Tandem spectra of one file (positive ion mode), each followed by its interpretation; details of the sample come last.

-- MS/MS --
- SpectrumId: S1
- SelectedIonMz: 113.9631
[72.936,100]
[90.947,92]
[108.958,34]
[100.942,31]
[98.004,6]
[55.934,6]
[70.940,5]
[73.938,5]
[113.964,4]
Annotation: Likely inorganic or metal-containing ion. RT 12.4 min.

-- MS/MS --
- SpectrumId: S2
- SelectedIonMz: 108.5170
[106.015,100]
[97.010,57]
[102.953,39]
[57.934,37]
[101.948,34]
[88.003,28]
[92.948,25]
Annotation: Likely inorganic or metal-containing ion. A better scan would help confirm this. RT 12.2 min.

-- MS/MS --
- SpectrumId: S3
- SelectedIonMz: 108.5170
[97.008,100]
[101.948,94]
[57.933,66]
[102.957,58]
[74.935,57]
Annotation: Likely inorganic or metal-containing ion. RT 12.1 min.

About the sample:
Instrument: maXis
Method: C18 RP-UPLC maXis Impact positive mode
Run type: blank
Accession: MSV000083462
